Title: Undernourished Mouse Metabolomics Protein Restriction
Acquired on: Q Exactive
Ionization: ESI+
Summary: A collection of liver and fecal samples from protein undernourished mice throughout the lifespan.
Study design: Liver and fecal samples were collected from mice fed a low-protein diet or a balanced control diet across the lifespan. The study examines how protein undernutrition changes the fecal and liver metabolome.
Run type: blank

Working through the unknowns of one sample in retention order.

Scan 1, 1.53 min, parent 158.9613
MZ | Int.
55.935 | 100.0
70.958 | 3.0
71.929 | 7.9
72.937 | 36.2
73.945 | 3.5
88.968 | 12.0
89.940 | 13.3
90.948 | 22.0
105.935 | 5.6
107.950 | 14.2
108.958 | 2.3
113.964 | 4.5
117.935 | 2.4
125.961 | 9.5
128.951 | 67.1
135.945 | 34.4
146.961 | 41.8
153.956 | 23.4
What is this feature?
Likely inorganic or metal-containing ion.

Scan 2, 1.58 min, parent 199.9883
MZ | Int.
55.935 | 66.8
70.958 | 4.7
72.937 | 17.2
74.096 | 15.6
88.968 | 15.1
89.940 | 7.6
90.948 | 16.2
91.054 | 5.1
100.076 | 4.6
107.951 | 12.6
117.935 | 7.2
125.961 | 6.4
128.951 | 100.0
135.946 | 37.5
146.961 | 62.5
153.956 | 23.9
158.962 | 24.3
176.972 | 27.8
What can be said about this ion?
Likely inorganic or metal-containing ion.

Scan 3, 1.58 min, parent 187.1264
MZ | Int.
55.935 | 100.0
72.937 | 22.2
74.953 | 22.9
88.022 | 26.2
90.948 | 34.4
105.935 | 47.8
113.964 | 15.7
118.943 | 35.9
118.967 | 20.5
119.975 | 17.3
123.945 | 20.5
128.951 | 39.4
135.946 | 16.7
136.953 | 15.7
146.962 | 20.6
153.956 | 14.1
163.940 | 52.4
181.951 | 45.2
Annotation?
Likely inorganic or metal-containing ion.

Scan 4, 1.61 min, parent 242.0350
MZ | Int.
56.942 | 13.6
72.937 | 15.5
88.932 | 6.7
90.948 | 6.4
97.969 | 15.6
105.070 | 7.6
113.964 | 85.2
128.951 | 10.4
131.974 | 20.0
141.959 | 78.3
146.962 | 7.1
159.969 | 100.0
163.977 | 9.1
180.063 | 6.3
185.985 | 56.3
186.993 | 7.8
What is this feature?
Likely inorganic or metal-containing ion.

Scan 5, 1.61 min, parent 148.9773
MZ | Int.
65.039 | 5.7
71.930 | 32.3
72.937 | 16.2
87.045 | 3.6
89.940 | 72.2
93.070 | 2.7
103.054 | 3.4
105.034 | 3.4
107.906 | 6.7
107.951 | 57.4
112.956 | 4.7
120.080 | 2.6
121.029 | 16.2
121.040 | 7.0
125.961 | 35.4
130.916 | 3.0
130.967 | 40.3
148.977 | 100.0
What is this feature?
Likely inorganic or metal-containing ion.

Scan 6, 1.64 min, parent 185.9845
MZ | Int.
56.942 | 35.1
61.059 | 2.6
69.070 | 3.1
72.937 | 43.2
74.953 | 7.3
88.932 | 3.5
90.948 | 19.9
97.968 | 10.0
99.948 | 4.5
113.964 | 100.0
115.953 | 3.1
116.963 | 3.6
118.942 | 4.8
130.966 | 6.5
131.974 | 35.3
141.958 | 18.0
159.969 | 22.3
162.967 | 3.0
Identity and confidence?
Likely inorganic or metal-containing ion.

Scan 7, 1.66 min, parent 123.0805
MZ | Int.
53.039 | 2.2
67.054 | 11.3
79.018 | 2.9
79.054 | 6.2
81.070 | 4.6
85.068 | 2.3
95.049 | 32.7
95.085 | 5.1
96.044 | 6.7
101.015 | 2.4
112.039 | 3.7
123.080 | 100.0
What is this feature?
C8H11O+; most likely C8H10O as [M+H]+. No structure assigned.
Possible structures for C8H10O [M+H]+ (probability): 4-Ethylphenol, CCc1ccc(O)cc1 6% | 2-Phenylethanol, OCCc1ccccc1 3% | 2-Ethylphenol, CCc1ccccc1O 3% | not listed 88%
Peaks: 123.080: C8H11O+ precursor | 95.085: C7H11+ loss of CO | 95.049: C6H7O+ loss of C2H4 | 81.070: C6H9+ loss of C2H2O | 79.054: C6H7+ loss of C2H4O | 79.018: C5H3O+ loss of C3H8 | 67.054: C5H7+ loss of C3H4O | 53.039: C4H5+ loss of C4H6O

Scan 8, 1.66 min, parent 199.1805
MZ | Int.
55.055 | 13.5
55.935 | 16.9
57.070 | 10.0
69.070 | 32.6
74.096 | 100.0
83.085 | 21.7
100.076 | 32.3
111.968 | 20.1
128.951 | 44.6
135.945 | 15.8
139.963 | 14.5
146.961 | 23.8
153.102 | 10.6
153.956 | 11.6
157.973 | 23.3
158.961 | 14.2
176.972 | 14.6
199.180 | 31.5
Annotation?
C11H23N2O+; most likely C11H22N2O as [M+H]+. No structure assigned.

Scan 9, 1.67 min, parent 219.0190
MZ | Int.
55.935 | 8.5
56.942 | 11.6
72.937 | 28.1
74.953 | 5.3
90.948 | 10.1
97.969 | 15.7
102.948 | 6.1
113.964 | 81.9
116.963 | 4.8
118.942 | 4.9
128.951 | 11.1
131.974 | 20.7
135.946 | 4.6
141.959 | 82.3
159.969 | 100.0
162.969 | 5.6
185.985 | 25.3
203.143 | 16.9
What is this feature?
Likely inorganic or metal-containing ion.

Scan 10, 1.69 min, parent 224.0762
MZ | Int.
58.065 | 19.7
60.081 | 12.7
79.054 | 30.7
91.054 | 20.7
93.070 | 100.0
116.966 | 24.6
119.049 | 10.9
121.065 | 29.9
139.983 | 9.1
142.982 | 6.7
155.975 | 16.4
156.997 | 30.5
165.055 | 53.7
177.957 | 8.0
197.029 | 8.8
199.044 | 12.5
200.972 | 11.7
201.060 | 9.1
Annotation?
Unassigned.

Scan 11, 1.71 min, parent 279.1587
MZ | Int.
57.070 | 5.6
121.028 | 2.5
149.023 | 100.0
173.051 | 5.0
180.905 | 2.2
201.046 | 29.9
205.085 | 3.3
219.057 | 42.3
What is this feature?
[M+H]+ of C16H22O4; probably Dibutyl phthalate, CCCCOC(=O)c1ccccc1C(=O)OCCCC or a near isomer. A better scan would help confirm this.
Possible structures for C16H22O4 [M+H]+ (probability): Dibutyl phthalate, CCCCOC(=O)c1ccccc1C(=O)OCCCC 72% | Diisobutyl phthalate, CC(C)COC(=O)c1ccccc1C(=O)OCC(C)C 6% | not listed 22%
Peaks: 149.023: C8H5O3+ loss of C8H18O | 57.070: C4H9+

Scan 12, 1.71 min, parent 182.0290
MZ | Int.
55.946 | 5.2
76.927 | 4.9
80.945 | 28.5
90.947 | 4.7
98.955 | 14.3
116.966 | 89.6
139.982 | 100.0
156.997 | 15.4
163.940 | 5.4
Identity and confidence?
Likely inorganic or metal-containing ion.

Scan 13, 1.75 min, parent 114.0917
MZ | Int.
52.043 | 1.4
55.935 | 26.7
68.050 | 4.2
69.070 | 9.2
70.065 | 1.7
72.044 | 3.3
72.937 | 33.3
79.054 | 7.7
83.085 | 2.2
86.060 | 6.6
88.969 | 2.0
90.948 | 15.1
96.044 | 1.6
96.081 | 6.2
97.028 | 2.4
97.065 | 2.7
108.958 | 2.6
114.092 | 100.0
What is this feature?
C6H12NO+; most likely C6H11NO as [M+H]+. No structure assigned.

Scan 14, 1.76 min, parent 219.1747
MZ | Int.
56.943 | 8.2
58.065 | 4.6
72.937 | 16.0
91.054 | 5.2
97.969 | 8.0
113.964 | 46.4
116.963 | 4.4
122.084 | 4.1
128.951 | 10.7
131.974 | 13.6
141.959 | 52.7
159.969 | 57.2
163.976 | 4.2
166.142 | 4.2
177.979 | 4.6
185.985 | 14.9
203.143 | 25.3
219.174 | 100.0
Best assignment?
The ion is C15H23O+. A better scan would help confirm this. Some main peaks are unassigned, so the spectrum may be mixed.

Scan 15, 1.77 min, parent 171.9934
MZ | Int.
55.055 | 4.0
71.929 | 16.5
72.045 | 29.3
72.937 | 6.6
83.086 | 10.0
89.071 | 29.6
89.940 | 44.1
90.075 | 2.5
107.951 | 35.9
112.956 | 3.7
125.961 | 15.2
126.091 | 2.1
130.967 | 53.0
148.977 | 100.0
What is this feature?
Likely inorganic or metal-containing ion.

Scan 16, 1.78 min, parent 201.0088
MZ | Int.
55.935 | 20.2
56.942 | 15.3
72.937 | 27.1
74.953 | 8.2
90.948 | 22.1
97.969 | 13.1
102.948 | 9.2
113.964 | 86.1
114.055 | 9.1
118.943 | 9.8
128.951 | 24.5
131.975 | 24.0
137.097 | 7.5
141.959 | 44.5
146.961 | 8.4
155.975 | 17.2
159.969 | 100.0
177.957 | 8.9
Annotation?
Likely inorganic or metal-containing ion.

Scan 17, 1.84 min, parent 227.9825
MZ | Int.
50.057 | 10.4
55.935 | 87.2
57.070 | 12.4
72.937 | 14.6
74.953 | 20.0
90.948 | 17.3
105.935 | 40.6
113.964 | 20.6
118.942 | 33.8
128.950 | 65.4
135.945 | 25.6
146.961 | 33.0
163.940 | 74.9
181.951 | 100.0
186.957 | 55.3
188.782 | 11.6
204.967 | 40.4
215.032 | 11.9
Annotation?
Likely inorganic or metal-containing ion.

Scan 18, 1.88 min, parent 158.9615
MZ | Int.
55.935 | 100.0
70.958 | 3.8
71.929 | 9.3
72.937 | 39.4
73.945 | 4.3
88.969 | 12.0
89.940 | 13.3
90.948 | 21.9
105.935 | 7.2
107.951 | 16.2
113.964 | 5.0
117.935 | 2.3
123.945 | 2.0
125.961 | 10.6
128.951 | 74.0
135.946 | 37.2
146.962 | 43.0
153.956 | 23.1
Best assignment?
Likely inorganic or metal-containing ion.

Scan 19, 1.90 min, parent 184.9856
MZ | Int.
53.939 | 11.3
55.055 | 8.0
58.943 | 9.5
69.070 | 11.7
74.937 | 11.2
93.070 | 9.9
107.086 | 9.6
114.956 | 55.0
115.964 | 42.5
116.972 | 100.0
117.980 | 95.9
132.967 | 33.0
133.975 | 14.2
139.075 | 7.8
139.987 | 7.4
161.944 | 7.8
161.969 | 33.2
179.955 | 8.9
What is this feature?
Likely inorganic or metal-containing ion.

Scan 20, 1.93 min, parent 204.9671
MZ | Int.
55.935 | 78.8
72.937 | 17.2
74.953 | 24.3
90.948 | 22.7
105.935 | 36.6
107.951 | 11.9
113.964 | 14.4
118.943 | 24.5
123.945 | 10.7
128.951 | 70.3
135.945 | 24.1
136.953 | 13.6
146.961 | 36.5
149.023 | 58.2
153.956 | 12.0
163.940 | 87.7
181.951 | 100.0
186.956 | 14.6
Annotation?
Likely inorganic or metal-containing ion.

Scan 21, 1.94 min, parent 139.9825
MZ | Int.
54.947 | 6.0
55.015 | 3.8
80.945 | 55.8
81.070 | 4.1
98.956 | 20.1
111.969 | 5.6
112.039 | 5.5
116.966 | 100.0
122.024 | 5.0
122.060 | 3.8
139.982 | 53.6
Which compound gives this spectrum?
Likely inorganic or metal-containing ion.

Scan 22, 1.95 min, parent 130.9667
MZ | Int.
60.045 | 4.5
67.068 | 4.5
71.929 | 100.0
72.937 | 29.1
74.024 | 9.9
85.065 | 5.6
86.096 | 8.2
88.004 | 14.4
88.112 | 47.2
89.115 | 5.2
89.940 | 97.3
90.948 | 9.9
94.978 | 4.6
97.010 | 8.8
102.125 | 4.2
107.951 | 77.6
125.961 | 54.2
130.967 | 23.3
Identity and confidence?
Likely inorganic or metal-containing ion.

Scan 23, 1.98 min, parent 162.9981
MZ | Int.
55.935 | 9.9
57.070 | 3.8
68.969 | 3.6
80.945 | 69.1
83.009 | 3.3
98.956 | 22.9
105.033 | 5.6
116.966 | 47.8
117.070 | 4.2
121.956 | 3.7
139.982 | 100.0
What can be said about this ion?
Likely inorganic or metal-containing ion.

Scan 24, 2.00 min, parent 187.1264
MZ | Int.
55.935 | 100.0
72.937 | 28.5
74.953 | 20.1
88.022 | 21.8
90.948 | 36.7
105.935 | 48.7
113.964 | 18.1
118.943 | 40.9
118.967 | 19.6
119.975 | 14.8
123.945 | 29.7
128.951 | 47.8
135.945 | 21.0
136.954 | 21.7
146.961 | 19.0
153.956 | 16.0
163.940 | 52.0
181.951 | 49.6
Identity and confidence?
Likely inorganic or metal-containing ion. A better scan would help confirm this.

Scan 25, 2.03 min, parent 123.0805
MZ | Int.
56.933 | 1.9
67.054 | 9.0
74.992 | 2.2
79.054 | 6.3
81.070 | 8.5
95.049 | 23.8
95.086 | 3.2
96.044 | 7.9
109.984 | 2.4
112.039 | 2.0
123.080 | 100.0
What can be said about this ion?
C8H11O+; most likely C8H10O as [M+H]+. No structure assigned.
Possible structures for C8H10O [M+H]+ (probability): 4-Ethylphenol, CCc1ccc(O)cc1 6% | 2-Phenylethanol, OCCc1ccccc1 3% | 2-Ethylphenol, CCc1ccccc1O 3% | not listed 88%
Peaks: 123.080: C8H11O+ precursor | 95.086: C7H11+ loss of CO | 95.049: C6H7O+ loss of C2H4 | 81.070: C6H9+ loss of C2H2O | 79.054: C6H7+ loss of C2H4O | 67.054: C5H7+ loss of C3H4O
